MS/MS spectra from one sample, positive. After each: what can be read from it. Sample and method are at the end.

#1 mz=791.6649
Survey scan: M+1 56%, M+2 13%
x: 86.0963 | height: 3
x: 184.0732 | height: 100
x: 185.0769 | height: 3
Best ion formula, uncertain: C44H92N2O7P+. Retention 905 s. Collision energy 30.
Annotated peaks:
  m/z 184.0732 C5H15NO4P+

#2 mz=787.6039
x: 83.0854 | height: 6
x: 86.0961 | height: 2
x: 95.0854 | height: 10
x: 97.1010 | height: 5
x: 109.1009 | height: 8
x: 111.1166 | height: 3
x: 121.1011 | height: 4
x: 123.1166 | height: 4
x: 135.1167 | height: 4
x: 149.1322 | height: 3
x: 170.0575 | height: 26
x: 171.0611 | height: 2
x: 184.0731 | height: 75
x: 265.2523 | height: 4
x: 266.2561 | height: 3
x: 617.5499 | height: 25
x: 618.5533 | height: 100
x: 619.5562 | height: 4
Ion formula C44H85NO8P+; adduct and structure open. Likely class: Glycerophospholipids. What was isolated is the M+1 isotope of that ion. Retention 903 s. Collision energy 30.

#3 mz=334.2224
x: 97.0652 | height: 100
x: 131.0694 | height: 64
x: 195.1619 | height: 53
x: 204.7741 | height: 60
Best ion formula, uncertain: C16H32NO6+. A better scan would help confirm this. The spectrum may be mixed. Retention 905 s. Collision energy 30.
Annotated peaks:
  m/z 131.0694 C6H11O3+
  m/z 97.0652 C6H9O+

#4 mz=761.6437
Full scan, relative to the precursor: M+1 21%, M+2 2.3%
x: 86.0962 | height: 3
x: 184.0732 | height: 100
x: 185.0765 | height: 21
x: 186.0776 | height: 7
Lipid SM 38:1;O2 (C43H87N2O6P, [M+H]+); chains and positions are not fixed. What was isolated is the M+2 isotope of that ion. Retention 907 s. Collision energy 30.

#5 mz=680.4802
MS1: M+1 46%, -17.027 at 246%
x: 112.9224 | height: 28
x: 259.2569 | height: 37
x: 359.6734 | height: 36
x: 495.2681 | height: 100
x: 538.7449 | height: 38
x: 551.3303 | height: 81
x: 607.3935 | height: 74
Best ion formula, uncertain: C42H67NO4P+. A better scan would help confirm this. Retention 905 s. Collision energy 30.

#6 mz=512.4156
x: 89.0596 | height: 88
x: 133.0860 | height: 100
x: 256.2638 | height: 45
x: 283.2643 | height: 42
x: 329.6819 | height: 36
Best ion formula, uncertain: C26H58NO8+. Likely class: Organooxygen compounds. The spectrum may be mixed. Retention 906 s. Collision energy 30.
Annotated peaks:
  m/z 256.2638 C16H34NO+
  m/z 133.0860 C6H13O3+
  m/z 89.0596 C4H9O2+

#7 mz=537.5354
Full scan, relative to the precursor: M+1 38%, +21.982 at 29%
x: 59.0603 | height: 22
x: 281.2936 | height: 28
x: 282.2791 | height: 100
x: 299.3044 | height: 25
[M+H]+ of C34H68N2O2; a weak lead is N-[2-(hexadecanoylamino)ethyl]hexadecanamide, CCCCCCCCCCCCCCCC(=O)NCCNC(=O)CCCCCCCCCCCCCCC or something close to it. Likely class: Fatty Acyls. Retention 904 s. Collision energy 30.
Candidates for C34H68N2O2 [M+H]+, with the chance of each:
  N-[2-(hexadecanoylamino)ethyl]hexadecanamide, CCCCCCCCCCCCCCCC(=O)NCCNC(=O)CCCCCCCCCCCCCCC, p=0.53
  2-hexyl-N-[2-(2-hexyldecanoylamino)ethyl]decanamide, CCCCCCCCC(CCCCCC)C(=O)NCCNC(=O)C(CCCCCC)CCCCCCCC, p=0.10
  other, p=0.37
Annotated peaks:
  m/z 299.3044 C18H39N2O+
  m/z 282.2791 C18H36NO+
  m/z 281.2936 C18H37N2+
  m/z 59.0603 C2H7N2+

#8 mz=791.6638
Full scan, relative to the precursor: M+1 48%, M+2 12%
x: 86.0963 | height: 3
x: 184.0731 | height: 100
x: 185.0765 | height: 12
Best ion formula, uncertain: C44H92N2O7P+. Retention 906 s. Collision energy 30.
Annotated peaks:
  m/z 184.0731 C5H15NO4P+

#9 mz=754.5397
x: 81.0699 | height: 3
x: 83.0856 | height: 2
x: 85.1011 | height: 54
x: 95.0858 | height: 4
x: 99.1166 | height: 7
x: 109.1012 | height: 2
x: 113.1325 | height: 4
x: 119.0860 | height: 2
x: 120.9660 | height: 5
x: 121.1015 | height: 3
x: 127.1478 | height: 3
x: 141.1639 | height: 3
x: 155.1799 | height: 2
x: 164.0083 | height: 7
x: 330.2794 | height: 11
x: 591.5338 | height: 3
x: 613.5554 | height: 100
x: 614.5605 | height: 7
Fragments with one fitting formula: 99.1166 C7H15+, 85.1011 C6H13+. No confident formula. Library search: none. The spectrum may be mixed. Retention 904 s. Collision energy 30.

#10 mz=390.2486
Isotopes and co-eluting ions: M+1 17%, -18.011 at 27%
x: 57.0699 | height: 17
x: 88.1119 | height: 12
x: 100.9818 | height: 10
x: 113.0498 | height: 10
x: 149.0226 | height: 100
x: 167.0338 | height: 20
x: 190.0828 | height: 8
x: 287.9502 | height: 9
Fragments with one fitting formula: 149.0226 C8H5O3+, 88.1119 C5H14N+, 57.0699 C4H9+. No confident formula. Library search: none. Retention 906 s. Collision energy 30.

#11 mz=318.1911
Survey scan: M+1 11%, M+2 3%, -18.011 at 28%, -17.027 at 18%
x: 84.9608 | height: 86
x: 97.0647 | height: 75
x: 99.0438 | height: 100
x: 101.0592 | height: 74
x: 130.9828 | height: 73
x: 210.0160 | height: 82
Best ion formula, uncertain: C15H28NO6+. A better scan would help confirm this. Retention 906 s. Collision energy 30.
Annotated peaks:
  m/z 101.0592 C5H9O2+
  m/z 99.0438 C5H7O2+
  m/z 97.0647 C6H9O+

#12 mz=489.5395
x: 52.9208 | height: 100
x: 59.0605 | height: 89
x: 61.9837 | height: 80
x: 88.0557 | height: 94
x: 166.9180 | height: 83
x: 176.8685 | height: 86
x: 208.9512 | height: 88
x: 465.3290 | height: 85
Likely inorganic or metal-containing ion. The spectrum may be mixed. Retention 904 s. Collision energy 30.

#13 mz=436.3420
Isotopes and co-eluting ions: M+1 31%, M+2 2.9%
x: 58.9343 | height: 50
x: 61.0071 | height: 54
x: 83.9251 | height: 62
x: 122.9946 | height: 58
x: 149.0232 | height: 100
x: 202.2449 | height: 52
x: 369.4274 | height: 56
Best ion formula, uncertain: C26H46NO4+. Some main peaks are unassigned, so the spectrum may be mixed. Retention 901 s. Collision energy 30.

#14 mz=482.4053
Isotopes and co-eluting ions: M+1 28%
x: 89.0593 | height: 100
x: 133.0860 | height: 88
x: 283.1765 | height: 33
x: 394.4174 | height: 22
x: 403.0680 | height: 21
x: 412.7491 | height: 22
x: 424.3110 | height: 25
Ion C25H56NO7+, likely [M+NH4]+ of C25H52O7; structure open. Likely class: Organooxygen compounds. A better scan would help confirm this. Retention 902 s. Collision energy 30.
Candidates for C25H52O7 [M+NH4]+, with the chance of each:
  CCCCCCCCCCCCCOCCOCCOCCOCCOCCOCCO, p=0.25
  CCCCCCCCCCCC(C)OCCOCCOCCOCCOCCOCCO (in silico), p=0.05
  other, p=0.70

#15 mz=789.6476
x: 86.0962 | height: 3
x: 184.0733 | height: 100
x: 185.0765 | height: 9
Best ion formula, uncertain: C44H90N2O7P+. The spectrum may be mixed. Retention 902 s. Collision energy 30.
Annotated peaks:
  m/z 184.0733 C5H15NO4P+

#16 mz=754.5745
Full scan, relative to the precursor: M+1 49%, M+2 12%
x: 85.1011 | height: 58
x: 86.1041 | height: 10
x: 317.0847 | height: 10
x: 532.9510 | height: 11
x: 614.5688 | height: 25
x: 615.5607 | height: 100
A weak lead: PE 38:2, C43H82NO8P, [M+H-H2O]+. Retention 904 s. Collision energy 30.
Annotated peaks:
  m/z 85.1011 C6H13+

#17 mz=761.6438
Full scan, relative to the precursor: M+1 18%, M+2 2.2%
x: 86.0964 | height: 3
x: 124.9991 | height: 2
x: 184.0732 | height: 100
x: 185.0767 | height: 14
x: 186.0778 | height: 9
Lipid SM 38:1;O2 (C43H87N2O6P, [M+H]+); chains and positions are not fixed. What was isolated is the M+2 isotope of that ion. Retention 905 s. Collision energy 30.

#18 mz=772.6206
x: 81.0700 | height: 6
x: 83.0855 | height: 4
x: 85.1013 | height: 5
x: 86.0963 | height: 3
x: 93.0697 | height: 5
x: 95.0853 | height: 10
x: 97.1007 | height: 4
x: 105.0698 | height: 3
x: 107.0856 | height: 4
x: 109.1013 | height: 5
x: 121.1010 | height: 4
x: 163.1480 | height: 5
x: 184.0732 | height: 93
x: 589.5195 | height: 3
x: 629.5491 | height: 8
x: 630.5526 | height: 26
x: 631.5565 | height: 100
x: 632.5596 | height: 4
Ion C44H87NO7P+, likely [M+H]+ of C44H86NO7P; structure open. Likely class: Glycerophospholipids. The spectrum may be mixed. Retention 904 s. Collision energy 30.
Annotated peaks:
  m/z 629.5491 C41H73O4+ (loss of C3H14NO3P)
  m/z 184.0732 C5H15NO4P+
  m/z 163.1480 C12H19+
  m/z 109.1013 C8H13+
  m/z 97.1007 C7H13+
  m/z 95.0853 C7H11+
  m/z 93.0697 C7H9+
  m/z 85.1013 C6H13+
  m/z 83.0855 C6H11+
  m/z 81.0700 C6H9+

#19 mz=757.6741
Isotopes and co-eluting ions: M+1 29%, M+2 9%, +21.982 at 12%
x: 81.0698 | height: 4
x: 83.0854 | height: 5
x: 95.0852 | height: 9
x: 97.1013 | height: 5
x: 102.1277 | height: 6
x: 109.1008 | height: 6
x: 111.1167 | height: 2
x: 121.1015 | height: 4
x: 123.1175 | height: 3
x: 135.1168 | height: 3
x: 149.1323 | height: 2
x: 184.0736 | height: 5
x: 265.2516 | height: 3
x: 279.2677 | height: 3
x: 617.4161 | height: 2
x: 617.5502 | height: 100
Best ion formula, uncertain: C45H90NO7+. What was isolated is the M+1 isotope of that ion. Retention 900 s. Collision energy 30.

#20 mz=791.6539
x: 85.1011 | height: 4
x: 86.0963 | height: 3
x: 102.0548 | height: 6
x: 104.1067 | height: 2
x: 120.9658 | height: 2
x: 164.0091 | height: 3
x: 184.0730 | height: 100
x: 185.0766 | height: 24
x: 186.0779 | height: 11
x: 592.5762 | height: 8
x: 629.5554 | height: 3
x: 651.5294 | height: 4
A weak lead: PC O-36:2, C44H86NO7P, [M+NH4]+. What was isolated is the M+2 isotope of that ion. The spectrum may be mixed. Retention 901 s. Collision energy 30.

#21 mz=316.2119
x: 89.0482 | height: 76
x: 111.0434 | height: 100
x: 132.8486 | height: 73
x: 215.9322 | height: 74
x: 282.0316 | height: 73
Best ion formula, uncertain: C16H30NO5+. Some main peaks are unassigned, so the spectrum may be mixed. The spectrum may be mixed. Retention 906 s. Collision energy 30.

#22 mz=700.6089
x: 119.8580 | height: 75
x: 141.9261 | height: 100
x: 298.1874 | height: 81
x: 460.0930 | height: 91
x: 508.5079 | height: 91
Ion formula C41H82NO7+; adduct and structure open. A better scan would help confirm this. Some main peaks are unassigned, so the spectrum may be mixed. The spectrum may be mixed. Retention 907 s. Collision energy 30.

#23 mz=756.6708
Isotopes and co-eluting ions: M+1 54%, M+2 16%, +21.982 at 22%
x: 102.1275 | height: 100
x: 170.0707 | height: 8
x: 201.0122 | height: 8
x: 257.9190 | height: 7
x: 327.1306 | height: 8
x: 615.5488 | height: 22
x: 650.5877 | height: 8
Best ion formula, uncertain: C45H90NO7+. A better scan would help confirm this. Retention 900 s. Collision energy 30.

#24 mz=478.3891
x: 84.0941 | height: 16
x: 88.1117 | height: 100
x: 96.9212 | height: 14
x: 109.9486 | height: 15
Best ion formula, uncertain: C29H52NO4+. Likely class: Steroids and steroid derivatives. The spectrum may be mixed. Retention 902 s. Collision energy 30.
Annotated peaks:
  m/z 88.1117 C5H14N+

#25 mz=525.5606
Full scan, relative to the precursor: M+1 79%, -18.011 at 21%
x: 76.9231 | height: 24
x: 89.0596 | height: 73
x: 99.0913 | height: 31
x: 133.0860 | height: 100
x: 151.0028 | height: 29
Fragments with one fitting formula: 133.0860 C6H13O3+, 99.0913 C5H11N2+, 89.0596 C4H9O2+. No confident formula. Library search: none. Retention 904 s. Collision energy 30.

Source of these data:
Organism or sample type: Caenorhabditis elegans
Instrument: Thermo Orbitrap ID-X Tribrid
Genotype: wild type
Method: positive mode lipidomics, C18
Material: whole worms (day 1 adults)
Time: day 1 adult
Medium: NGM plates with OP50, 51 mM NaCl
Sample: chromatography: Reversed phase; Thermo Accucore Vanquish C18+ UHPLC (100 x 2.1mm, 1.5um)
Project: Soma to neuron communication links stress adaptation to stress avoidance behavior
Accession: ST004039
